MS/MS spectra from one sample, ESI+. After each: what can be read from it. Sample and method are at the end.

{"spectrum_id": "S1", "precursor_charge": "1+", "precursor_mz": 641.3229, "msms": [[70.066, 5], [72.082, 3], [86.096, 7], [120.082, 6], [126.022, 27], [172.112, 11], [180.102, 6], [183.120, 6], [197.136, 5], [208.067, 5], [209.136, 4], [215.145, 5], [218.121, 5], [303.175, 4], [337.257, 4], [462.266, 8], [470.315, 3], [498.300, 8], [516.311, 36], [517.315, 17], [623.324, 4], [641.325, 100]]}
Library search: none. Formula: undetermined. Small ions: 172.112 C12H14N+, 86.096 C5H12N+, 72.082 C4H10N+, 70.066 C4H8N+. Eluted at 207 s.

{"spectrum_id": "S2", "precursor_charge": "1+", "precursor_mz": 607.3104, "msms": [[70.066, 5, "C4H8N+"], [86.097, 9, "C5H12N+"], [116.071, 10, "C5H10NO2+"], [120.082, 3], [124.076, 6, "C7H10NO+"], [126.024, 4], [166.089, 4], [180.102, 76, "C10H14NO2+"], [181.108, 3], [182.083, 3], [273.163, 3], [301.121, 6, "C21H17O2+"], [301.154, 100, "C17H21N2O3+"], [302.157, 17], [303.169, 37, "C17H23N2O3+"], [315.139, 5, "C22H19O2+"], [317.149, 57, "C17H21N2O4+"], [318.152, 8], [319.164, 6, "C17H23N2O4+"], [343.170, 5, "C24H23O2+"], [482.236, 3], [484.250, 3]]}
C33H43N4O7+; most likely C33H42N4O7 as [M+H]+. No structure assigned. Class: Tetrapyrroles and derivatives. Estimated probability 0.75. Eluted at 213 s.

{"spectrum_id": "S3", "precursor_charge": "1+", "precursor_mz": 537.3943, "msms": [[84.045, 13, "C4H6NO+"], [84.081, 55, "C5H10N+"], [86.097, 32, "C5H12N+"], [102.056, 13, "C4H8NO2+"], [120.081, 14, "C8H10N+"], [126.022, 34], [129.104, 39], [130.050, 25, "C5H8NO3+"], [130.086, 33, "C6H12NO2+"], [132.067, 24, "C8H8N2+•"], [147.116, 28, "C11H15+"], [148.004, 100], [148.061, 43, "C5H10NO4+"], [159.119, 14], [161.135, 12], [167.070, 13, "C9H11O3+"], [209.133, 15, "C16H17+"], [319.242, 19], [337.252, 23], [483.362, 20], [501.369, 17, "C30H49N2O4+ (2 H2O lost)"], [537.391, 98, "precursor"]]}
Likely Lys-CA, CC(CCC(=O)NC(CCCCN)C(=O)O)C1CCC2C3C(O)CC4CC(O)CCC4(C)C3CC(O)C12C or a close isomer (C30H52N2O6, [M+H]+). Class: Steroids and steroid derivatives. Estimated probability 0.74. Eluted at 210 s.
Ranked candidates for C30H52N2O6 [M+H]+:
  28% Lys-CA, CC(CCC(=O)NC(CCCCN)C(=O)O)C1CCC2C3C(O)CC4CC(O)CCC4(C)C3CC(O)C12C
  72% none of these

{"spectrum_id": "S4", "precursor_charge": "1+", "precursor_mz": 609.3279, "msms": [[124.076, 10, "C7H10NO+"], [180.102, 100, "C10H14NO2+"], [181.105, 9], [303.169, 42, "C17H23N2O3+"], [304.173, 7]]}
Ion formula probably C33H45N4O7+. Class: Tetrapyrroles and derivatives. Estimated probability 0.87. Eluted at 218 s.

{"spectrum_id": "S5", "precursor_charge": "1+", "precursor_mz": 625.3194, "msms": [[70.066, 34, "C4H8N+"], [72.082, 27, "C4H10N+"], [86.097, 48, "C5H12N+"], [120.082, 23], [124.077, 22], [126.022, 42], [126.092, 50, "C7H12NO+"], [148.078, 27], [164.073, 38], [166.086, 85, "C9H12NO2+"], [180.102, 100, "C10H14NO2+"], [184.099, 53, "C12H12N2+•"], [289.157, 20], [291.175, 42, "C21H23O+"], [301.154, 49, "C17H21N2O3+"], [303.175, 65, "C22H23O+"], [329.178, 24], [377.177, 30, "C24H25O4+"], [464.227, 32, "C24H34NO8+"], [482.240, 36], [500.239, 44, "C26H34N3O7+"], [501.247, 18, "C28H37O8+"]]}
C33H45N4O8+; most likely C33H44N4O8 as [M+H]+. No structure assigned. This scan alone may not settle the call. Estimated probability 0.82. Eluted at 213 s.

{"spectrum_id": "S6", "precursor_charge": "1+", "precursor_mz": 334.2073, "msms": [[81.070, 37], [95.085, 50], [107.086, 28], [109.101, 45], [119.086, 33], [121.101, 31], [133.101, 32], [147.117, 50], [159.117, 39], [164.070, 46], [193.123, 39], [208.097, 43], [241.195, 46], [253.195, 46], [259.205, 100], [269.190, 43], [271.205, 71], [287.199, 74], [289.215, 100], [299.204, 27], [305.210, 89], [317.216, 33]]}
Ion formula probably C20H29O4+. The selected precursor is its M+1 isotope peak. Estimated probability 0.81. Eluted at 209 s.

{"spectrum_id": "S7", "precursor_charge": "1+", "precursor_mz": 341.2061, "msms": [[69.070, 4], [86.097, 7, "C5H12N+"], [114.055, 38, "C5H8NO2+"], [182.118, 100, "C10H16NO2+"], [183.121, 12], [295.201, 6, "C16H27N2O3+ (CH2O2 lost)"]]}
C17H29N2O5+; most likely C17H28N2O5 as [M+H]+. No structure assigned. Class: Carboxylic acids and derivatives. This scan alone may not settle the call. Estimated probability 0.84. Eluted at 211 s.

{"spectrum_id": "S8", "precursor_charge": "1+", "precursor_mz": 171.1490, "msms": [[55.055, 8, "C4H7+"], [67.055, 4, "C5H7+"], [72.045, 51, "C3H6NO+ (C6H13N lost)"], [83.086, 16, "C6H11+ (C3H8N2O lost)"], [88.953, 6], [89.071, 85, "C3H9N2O+ (C6H10 lost)"], [122.019, 29], [125.097, 3], [125.963, 3], [130.968, 8], [132.005, 8], [148.977, 19], [150.014, 50], [171.149, 100, "precursor"]]}
[M+H]+ of C9H18N2O; best candidate, uncertain: 3-Cyclohexyl-1,1-dimethylurea, CN(C)C(=O)NC1CCCCC1. Estimated probability 0.62. Eluted at 204 s.
Ranked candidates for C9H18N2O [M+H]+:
  62% 3-Cyclohexyl-1,1-dimethylurea, CN(C)C(=O)NC1CCCCC1
  38% none of these

{"spectrum_id": "S9", "precursor_charge": "1+", "precursor_mz": 349.2380, "msms": [[81.070, 43, "C6H9+"], [95.085, 30, "C7H11+"], [107.086, 28, "C8H11+"], [109.101, 29, "C8H13+"], [119.086, 22, "C9H11+"], [121.101, 28, "C9H13+"], [126.022, 100], [133.101, 26, "C10H13+"], [135.117, 22, "C10H15+"], [147.117, 29, "C11H15+"], [149.133, 31, "C11H17+"], [159.117, 28, "C12H15+"], [161.132, 38, "C12H17+"], [175.148, 23, "C13H19+"], [257.132, 22], [285.123, 33], [285.189, 35], [303.196, 37, "C19H27O3+ (C2H6O lost)"], [313.215, 55, "C21H29O2+ (2 H2O lost)"], [331.193, 21], [331.232, 61], [333.205, 23, "C20H29O4+ (CH4 lost)"]]}
C21H33O4+; most likely C21H32O4 as [M+H]+. No structure assigned. Estimated probability 0.72. Eluted at 218 s.
Ranked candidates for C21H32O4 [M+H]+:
  39% Alfadolone, CC12CC(=O)C3C(CCC4CC(O)CCC43C)C1CCC2C(=O)CO
  10% CC(=O)C1(O)CCC2C3CCC4CC(O)CCC4(C)C3C(=O)CC21C
  51% none of these

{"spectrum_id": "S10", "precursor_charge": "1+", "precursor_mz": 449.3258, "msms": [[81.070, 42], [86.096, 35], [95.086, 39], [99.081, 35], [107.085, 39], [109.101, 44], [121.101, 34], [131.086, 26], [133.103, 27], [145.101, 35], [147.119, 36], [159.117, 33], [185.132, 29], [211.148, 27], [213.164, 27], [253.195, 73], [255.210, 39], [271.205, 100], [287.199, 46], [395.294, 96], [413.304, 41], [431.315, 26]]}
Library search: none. Formula: undetermined. Losses from the precursor: H2O to 431.315, 2 H2O to 413.304, 3 H2O to 395.294. Small ions: 159.117 C12H15+, 145.101 C11H13+, 131.086 C10H11+, 121.101 C9H13+, 109.101 C8H13+, 107.085 C8H11+, 99.081 C6H11O+, 95.086 C7H11+, 86.096 C5H12N+, 81.070 C6H9+. Eluted at 208 s.

{"spectrum_id": "S11", "precursor_charge": "1+", "precursor_mz": 315.1950, "msms": [[81.070, 28, "C6H9+"], [95.085, 46, "C7H11+"], [105.070, 30, "C8H9+"], [107.085, 42, "C8H11+"], [109.101, 51, "C8H13+"], [119.086, 28, "C9H11+"], [131.086, 29, "C10H11+"], [133.101, 37, "C10H13+"], [145.101, 29, "C11H13+"], [147.080, 34, "C10H11O+"], [147.117, 33, "C11H15+"], [149.096, 44, "C10H13O+"], [159.117, 28, "C12H15+"], [175.111, 32, "C12H15O+"], [187.149, 27, "C14H19+"], [197.133, 28, "C15H17+"], [211.148, 27, "C16H19+"], [253.195, 66, "C19H25+ (CH2O3 lost)"], [271.205, 100, "C19H27O+ (CO2 lost)"], [272.208, 28], [299.204, 41], [299.240, 49]]}
Ion formula probably C20H27O3+. Estimated probability 0.80. Eluted at 212 s.

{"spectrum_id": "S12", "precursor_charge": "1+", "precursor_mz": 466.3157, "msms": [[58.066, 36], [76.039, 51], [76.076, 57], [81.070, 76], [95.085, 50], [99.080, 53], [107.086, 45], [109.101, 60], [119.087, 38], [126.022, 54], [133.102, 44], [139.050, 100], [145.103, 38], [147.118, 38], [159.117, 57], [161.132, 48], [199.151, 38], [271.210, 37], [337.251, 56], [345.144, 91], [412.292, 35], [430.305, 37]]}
Composition C26H44NO6+; not identified further. This scan alone may not settle the call. Eluted at 212 s.

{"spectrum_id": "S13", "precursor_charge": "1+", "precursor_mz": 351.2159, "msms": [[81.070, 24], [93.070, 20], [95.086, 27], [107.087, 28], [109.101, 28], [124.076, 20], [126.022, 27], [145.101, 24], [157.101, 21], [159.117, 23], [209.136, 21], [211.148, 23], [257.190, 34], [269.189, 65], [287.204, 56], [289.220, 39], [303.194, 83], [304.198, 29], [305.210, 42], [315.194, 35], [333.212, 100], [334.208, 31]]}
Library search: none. Formula: undetermined. Losses from the precursor: 2 H2O to 315.194, CH2O2 to 305.210. Small ions: 159.117 C12H15+, 157.101 C12H13+, 145.101 C11H13+, 109.101 C8H13+, 107.087 C8H11+, 95.086 C7H11+, 93.070 C7H9+, 81.070 C6H9+. Eluted at 213 s.

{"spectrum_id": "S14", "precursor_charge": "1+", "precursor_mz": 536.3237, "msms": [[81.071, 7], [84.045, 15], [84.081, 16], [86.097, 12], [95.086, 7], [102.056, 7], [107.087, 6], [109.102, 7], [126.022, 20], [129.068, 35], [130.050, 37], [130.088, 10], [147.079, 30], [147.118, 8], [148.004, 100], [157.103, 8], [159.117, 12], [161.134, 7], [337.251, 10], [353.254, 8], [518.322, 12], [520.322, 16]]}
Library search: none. Formula: undetermined. Small ions: 159.117 C12H15+, 130.050 C5H8NO3+, 109.102 C8H13+, 107.087 C8H11+, 102.056 C4H8NO2+, 95.086 C7H11+, 86.097 C5H12N+, 84.081 C5H10N+, 84.045 C4H6NO+, 81.071 C6H9+. Eluted at 206 s.

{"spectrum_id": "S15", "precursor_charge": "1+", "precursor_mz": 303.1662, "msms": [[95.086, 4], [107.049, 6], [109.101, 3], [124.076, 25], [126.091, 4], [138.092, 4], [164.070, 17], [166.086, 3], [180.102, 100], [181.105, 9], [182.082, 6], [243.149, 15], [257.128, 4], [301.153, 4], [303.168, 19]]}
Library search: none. Formula candidates: C12H23N4O5+ (score 0.14, explains 83%). Eluted at 216 s.

{"spectrum_id": "S16", "precursor_charge": "1+", "precursor_mz": 547.3045, "msms": [[70.066, 11, "C4H8N+"], [86.096, 22, "C5H12N+"], [95.086, 11, "C7H11+"], [103.039, 13, "C4H7O3+"], [107.087, 11, "C8H11+"], [126.022, 100, "C2H8NO3S+"], [147.117, 12, "C11H15+"], [159.119, 11], [175.114, 10, "C9H19OS+"], [208.064, 18, "C7H14NO4S+"], [213.167, 10, "C13H25S+"], [323.242, 13], [337.259, 10, "C17H37O6+"], [351.232, 12], [387.253, 38, "C24H35O4+"], [388.257, 12], [448.252, 14, "C25H38NO4S+ (CH9NO4 lost)"], [466.260, 12, "C25H40NO5S+ (CH7NO3 lost)"], [476.246, 20, "C26H38NO5S+ (H9NO3 lost)"], [494.257, 25, "C26H40NO6S+ (2 H2O + NH3 lost)"], [512.267, 53, "C26H42NO7S+ (H2O + NH3 lost)"], [513.273, 20]]}
Ion formula probably C26H47N2O8S+. This ion alone may not settle the call. Estimated probability 0.65. Eluted at 207 s.

{"spectrum_id": "S17", "precursor_charge": "1+", "precursor_mz": 572.3259, "msms": [[70.066, 12, "C4H8N+"], [86.097, 26, "C5H12N+"], [95.087, 9, "C7H11+"], [107.087, 11, "C8H11+"], [109.103, 10], [119.087, 10], [120.082, 10], [121.103, 10], [126.024, 100], [147.119, 12], [159.117, 20, "C12H15+"], [161.133, 15, "C12H17+"], [173.135, 10, "C10H21S+"], [185.135, 12, "C11H21S+"], [236.058, 26, "C8H14NO5S+"], [253.198, 12, "C16H29S+"], [319.241, 22], [365.283, 14, "C26H37O+"], [411.289, 14, "C27H39O3+"], [500.283, 16, "C29H42NO4S+ (H8O4 lost)"], [518.296, 15, "C29H44NO5S+ (3 H2O lost)"], [536.304, 15, "C29H46NO6S+ (2 H2O lost)"]]}
C29H50NO8S+; most likely C29H49NO8S as [M+H]+. No structure assigned. Class: Steroids and steroid derivatives. Estimated probability 0.75. Eluted at 211 s.

{"spectrum_id": "S18", "precursor_charge": "1+", "precursor_mz": 531.3107, "msms": [[126.022, 100, "C2H8NO3S+"], [159.117, 10, "C12H15+"], [199.148, 9, "C15H19+"], [208.064, 25, "C7H14NO4S+"], [209.132, 13], [227.143, 16, "C16H19O+"], [235.148, 11], [317.225, 17], [319.241, 10], [335.236, 59], [336.240, 15], [337.252, 26], [353.247, 14], [406.151, 15], [460.252, 33, "C26H38NO4S+ (H9NO3 lost)"], [461.256, 13], [462.267, 41], [478.262, 54, "C26H40NO5S+ (2 H2O + NH3 lost)"], [479.265, 19], [480.278, 32], [496.273, 13, "C26H42NO6S+ (H2O + NH3 lost)"], [514.283, 12, "C26H44NO7S+ (NH3 lost)"]]}
Ion formula probably C26H47N2O7S+. Class: Steroids and steroid derivatives. Estimated probability 0.67. Eluted at 212 s.
Ranked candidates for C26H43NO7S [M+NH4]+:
  14% CC(CCC(=O)NCCS(=O)(=O)O)C1CCC2C3C(=O)C(O)C4CC(O)CCC4(C)C3CCC12C (in silico)
  86% none of these

{"spectrum_id": "S19", "precursor_charge": "1+", "precursor_mz": 180.1016, "msms": [[79.055, 1, "C6H7+"], [91.055, 1, "C7H7+ (C3H7NO2 lost)"], [93.071, 3, "C7H9+ (C3H5NO2 lost)"], [105.071, 1, "C8H9+ (C2H5NO2 lost)"], [107.086, 1, "C8H11+ (C2H3NO2 lost)"], [111.969, 1], [119.050, 1, "C8H7O+ (C2H7NO lost)"], [120.081, 14, "C8H10N+ (C2H4O2 lost)"], [121.066, 1, "C8H9O+ (C2H5NO lost)"], [121.089, 6, "C8H11N+•"], [121.103, 3], [123.082, 3, "C8H11O+ (C2H3NO lost)"], [135.082, 1], [135.118, 1], [136.078, 4], [137.061, 2, "C8H9O2+ (C2H5N lost)"], [138.093, 2, "C8H12NO+ (C2H2O lost)"], [147.045, 1], [162.093, 6], [164.073, 3], [170.062, 3], [180.102, 100, "precursor"]]}
C10H14NO2+; most likely C10H13NO2 as [M+H]+. No structure assigned. Estimated probability 0.84. Eluted at 207 s.

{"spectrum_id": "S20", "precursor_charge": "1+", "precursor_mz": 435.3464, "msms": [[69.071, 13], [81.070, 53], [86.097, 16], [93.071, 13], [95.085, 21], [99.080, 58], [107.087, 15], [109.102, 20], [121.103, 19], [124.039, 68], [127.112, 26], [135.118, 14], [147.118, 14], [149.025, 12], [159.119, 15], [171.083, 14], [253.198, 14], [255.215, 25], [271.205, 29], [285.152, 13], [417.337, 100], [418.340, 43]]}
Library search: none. Formula: undetermined. Losses from the precursor: H2O to 417.337. Small ions: 109.102 C8H13+, 107.087 C8H11+, 95.085 C7H11+, 93.071 C7H9+, 86.097 C5H12N+, 81.070 C6H9+, 69.071 C5H9+. Eluted at 205 s.

{"spectrum_id": "S21", "precursor_charge": "1+", "precursor_mz": 462.2662, "msms": [[81.070, 14, "C6H9+"], [95.085, 11, "C7H11+"], [105.070, 11, "C8H9+"], [107.085, 13, "C8H11+"], [126.022, 100, "C2H8NO3S+"], [133.101, 12, "C10H13+"], [145.101, 14, "C11H13+"], [147.117, 13, "C11H15+"], [157.101, 11, "C12H13+"], [159.117, 23, "C12H15+"], [161.132, 12, "C12H17+"], [185.133, 11, "C14H17+"], [199.148, 23, "C15H19+"], [208.064, 30, "C7H14NO4S+"], [209.133, 32, "C16H17+"], [213.164, 16, "C16H21+"], [227.143, 26, "C16H19O+"], [227.179, 13, "C17H23+"], [319.241, 32, "C24H31+"], [337.252, 61, "C24H33O+"], [338.255, 17], [462.267, 58, "precursor"]]}
Ion formula probably C26H40NO4S+. Estimated probability 0.64. Eluted at 208 s.

{"spectrum_id": "S22", "precursor_charge": "1+", "precursor_mz": 577.3284, "msms": [[81.071, 5, "C6H9+"], [86.096, 8, "C5H12N+"], [89.060, 8], [95.086, 5, "C7H11+"], [126.022, 33, "C2H8NO3S+"], [133.088, 4], [133.103, 4], [159.119, 6], [180.104, 4, "C7H18NO2S+"], [199.148, 6, "C15H19+"], [208.067, 5, "C10H12N2OS+•"], [209.132, 7], [213.167, 4, "C13H25S+"], [217.162, 5, "C12H25OS+"], [227.146, 7, "C13H23OS+"], [319.242, 9], [337.253, 17], [452.316, 29, "C29H42NO3+"], [453.319, 12], [462.267, 25], [463.279, 5], [577.331, 100, "precursor"]]}
Ion formula probably C31H49N2O6S+. Class: Steroids and steroid derivatives. Estimated probability 0.76. Eluted at 210 s.

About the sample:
Organism or sample type: Mus musculus
Mass spectrometer: Q-Exactive
Study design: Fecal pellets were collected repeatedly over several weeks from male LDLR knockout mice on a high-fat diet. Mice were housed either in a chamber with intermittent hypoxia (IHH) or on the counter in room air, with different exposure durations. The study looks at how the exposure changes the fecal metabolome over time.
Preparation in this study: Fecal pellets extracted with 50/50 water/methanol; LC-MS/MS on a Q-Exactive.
Setting: In chamber
Latitude and longitude as deposited: 32.84 N, 117.26 W
Time: collection 5
Material: feces
Genotype: LDLR knockout
Dose: 8 weeks
Medium: high-fat diet
Cage: 1
Treatment: intermittent hypoxia (IHH)
Extract: 50/50 water/methanol
Dataset: Mouse Fecal Metabolites
Repository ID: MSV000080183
